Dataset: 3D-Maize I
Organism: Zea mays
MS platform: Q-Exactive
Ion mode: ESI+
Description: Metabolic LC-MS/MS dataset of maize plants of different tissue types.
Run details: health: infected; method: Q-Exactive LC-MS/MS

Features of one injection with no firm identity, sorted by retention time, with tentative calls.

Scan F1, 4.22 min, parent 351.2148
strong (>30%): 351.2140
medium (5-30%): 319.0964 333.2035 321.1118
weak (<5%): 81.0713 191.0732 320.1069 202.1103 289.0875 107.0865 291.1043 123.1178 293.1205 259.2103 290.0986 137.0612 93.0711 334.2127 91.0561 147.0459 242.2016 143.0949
Tentative composition C18H32NaO5+.

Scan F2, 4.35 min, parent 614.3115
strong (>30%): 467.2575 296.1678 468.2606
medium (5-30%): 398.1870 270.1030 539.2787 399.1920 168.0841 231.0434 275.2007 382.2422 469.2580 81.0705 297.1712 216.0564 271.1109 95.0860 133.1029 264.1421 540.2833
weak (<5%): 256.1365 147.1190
Losses from the precursor: C2H5NO2 to 539.2787. Low-mass fragments fit 95.0860 C7H11+, 81.0705 C6H9+.

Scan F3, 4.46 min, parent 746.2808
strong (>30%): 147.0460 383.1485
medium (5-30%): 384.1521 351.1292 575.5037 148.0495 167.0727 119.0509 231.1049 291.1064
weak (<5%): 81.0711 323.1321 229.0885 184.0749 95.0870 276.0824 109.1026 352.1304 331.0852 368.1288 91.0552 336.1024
Ion C40H44NO13+, likely [M+NH4]+ of C40H40O13; structure open. Some main peaks are unassigned, so the spectrum may be mixed.

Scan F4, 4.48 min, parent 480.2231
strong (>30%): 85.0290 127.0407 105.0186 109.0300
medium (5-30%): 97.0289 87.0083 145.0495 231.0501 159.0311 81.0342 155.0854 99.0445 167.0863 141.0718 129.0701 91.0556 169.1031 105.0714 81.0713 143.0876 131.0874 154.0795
Ion C24H34NO9+, likely [M+NH4]+ of C24H30O9; structure open.
Candidates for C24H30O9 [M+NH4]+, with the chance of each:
  CCOC(=O)OCC1OC(Oc2ccccc2Cc2ccc(CCO)cc2)C(O)C(O)C1O, p=6%
  Cc1cc(OC2OC(COC(=O)CC(=O)O)C(O)C(O)C2O)c2c(C)ccc(C(C)C)c2c1 (in silico), p=5%
  not listed, p=89%

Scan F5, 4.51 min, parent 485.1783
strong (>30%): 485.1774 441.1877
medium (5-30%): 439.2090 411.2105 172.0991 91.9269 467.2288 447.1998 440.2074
Tentative composition C24H30NaO9+. This ion alone may not settle the call.

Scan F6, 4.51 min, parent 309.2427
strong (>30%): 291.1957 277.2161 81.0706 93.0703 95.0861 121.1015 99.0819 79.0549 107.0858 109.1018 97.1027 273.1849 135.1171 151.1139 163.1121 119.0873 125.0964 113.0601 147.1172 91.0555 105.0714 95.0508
Ion formula C19H33O3+; adduct and structure open.

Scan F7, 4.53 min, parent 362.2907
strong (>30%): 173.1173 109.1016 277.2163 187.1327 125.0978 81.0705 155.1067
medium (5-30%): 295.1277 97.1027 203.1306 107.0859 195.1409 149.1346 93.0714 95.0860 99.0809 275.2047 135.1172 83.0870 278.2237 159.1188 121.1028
Ion C19H40NO5+, likely [M+NH4]+ of C19H36O5; structure open. Class: Fatty Acyls.

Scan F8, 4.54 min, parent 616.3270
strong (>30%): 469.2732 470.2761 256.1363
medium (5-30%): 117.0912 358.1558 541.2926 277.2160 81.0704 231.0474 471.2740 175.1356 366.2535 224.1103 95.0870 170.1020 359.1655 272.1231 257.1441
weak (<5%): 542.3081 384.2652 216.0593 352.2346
Low-mass fragments fit 117.0912 C6H13O2+, 81.0704 C6H9+.

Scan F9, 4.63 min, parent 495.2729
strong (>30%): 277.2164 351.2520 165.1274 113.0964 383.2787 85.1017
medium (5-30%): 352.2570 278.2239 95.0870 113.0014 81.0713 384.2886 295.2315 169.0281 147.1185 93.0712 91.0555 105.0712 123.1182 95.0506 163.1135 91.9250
Low-mass fragments fit 113.0964 C7H13O+, 85.1017 C6H13+.

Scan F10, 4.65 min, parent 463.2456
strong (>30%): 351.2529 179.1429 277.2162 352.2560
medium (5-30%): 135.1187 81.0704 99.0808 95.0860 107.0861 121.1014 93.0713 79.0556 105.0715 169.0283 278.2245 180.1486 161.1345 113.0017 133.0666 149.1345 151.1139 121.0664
Low-mass fragments fit 121.1014 C9H13+, 107.0861 C8H11+, 99.0808 C6H11O+, 95.0860 C7H11+, 81.0704 C6H9+.

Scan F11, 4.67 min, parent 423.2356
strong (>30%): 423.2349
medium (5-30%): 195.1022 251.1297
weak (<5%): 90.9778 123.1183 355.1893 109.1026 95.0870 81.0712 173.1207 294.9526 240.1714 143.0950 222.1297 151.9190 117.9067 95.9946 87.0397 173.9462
Tentative composition C21H36NaO7+.

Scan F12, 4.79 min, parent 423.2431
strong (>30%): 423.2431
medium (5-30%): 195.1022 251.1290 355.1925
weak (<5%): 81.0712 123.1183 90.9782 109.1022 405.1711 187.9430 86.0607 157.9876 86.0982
Low-mass fragments fit 109.1022 C8H13+, 86.0607 C4H8NO+.

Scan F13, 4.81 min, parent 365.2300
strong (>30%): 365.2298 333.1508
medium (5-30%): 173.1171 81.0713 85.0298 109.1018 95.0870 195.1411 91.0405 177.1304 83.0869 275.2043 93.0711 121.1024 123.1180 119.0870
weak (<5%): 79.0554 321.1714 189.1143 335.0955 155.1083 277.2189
Ion formula C19H34NaO5+; adduct and structure open. This ion alone may not settle the call.

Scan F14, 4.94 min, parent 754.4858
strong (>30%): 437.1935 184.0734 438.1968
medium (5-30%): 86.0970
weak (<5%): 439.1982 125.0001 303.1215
Formula candidates: C37H73NO12P+ 0.34. Low-mass fragments fit 86.0970 C5H12N+.

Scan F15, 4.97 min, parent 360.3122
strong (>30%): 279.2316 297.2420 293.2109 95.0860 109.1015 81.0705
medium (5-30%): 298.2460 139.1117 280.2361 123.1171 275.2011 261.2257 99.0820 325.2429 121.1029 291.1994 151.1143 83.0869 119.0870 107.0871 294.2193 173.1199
Fragment formulas: 297.2420 C18H33O3+, 279.2316 C18H31O2+, 95.0860 C7H11+. Tentative composition C20H42NO4+.

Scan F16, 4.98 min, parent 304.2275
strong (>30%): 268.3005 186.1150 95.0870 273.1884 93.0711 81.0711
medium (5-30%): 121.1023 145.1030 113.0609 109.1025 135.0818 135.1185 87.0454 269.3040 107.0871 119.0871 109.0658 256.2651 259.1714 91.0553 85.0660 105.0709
Main product ions: 93.0711 C7H9+, 81.0711 C6H9+. Tentative composition C19H30NO2+.

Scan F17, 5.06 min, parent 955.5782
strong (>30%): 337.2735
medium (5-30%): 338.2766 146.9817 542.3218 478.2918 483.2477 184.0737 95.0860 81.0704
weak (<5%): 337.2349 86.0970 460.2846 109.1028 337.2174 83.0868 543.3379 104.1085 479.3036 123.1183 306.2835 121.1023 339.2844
Main product ions: 337.2735 C21H37O3+, 184.0737 C5H15NO4P+, 95.0860 C7H11+, 81.0704 C6H9+. Tentative composition C46H89N2O14P2+. Class: Glycerophospholipids.

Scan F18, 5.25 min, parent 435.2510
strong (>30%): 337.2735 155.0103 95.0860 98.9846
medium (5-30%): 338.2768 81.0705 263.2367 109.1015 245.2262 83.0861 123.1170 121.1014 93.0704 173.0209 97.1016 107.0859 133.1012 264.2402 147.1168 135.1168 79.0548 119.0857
Fragments: 337.2735 C21H37O3+, 263.2367 C18H31O+, 155.0103 C3H8O5P+, 98.9846 H4O4P+, 95.0860 C7H11+, 81.0705 C6H9+. Tentatively the lipid LPA 18:2 (C21H39O7P, [M+H]+).

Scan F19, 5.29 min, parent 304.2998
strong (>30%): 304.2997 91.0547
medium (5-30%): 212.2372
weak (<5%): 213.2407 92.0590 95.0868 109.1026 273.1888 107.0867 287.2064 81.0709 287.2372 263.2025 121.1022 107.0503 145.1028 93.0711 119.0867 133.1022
[M]+ of C21H38N; probably Benzododecinium, CCCCCCCCCCCC[N+](C)(C)Cc1ccccc1 or a near isomer. Class: Benzene and substituted derivatives. A better scan would help confirm this.
Candidates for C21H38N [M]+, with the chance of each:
  Benzododecinium, CCCCCCCCCCCC[N+](C)(C)Cc1ccccc1, p=90%
  not listed, p=10%

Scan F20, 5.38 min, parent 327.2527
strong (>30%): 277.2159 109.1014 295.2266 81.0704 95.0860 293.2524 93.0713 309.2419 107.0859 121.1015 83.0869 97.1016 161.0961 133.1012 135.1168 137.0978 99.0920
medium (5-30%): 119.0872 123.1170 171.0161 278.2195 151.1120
Ion C19H35O4+, likely [M+H]+ of C19H34O4; structure open.

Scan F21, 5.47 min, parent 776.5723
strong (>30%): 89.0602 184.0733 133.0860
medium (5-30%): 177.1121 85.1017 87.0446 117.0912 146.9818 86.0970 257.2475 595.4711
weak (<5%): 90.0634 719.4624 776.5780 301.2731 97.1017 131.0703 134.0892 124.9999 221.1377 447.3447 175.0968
Low-mass fragments fit 117.0912 C6H13O2+, 89.0602 C4H9O2+, 87.0446 C4H7O2+, 86.0970 C5H12N+, 85.1017 C6H13+. Possible markers: 89.0602 (polyethylene glycol unit).

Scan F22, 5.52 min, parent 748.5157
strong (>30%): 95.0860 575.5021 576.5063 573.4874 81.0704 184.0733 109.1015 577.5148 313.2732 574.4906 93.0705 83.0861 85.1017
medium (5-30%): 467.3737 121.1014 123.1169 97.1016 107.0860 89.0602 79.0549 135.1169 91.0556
Formula candidates: C39H75NO10P+ 0.18. Low-mass fragments fit 109.1015 C8H13+, 95.0860 C7H11+, 93.0705 C7H9+, 83.0861 C6H11+, 81.0704 C6H9+.
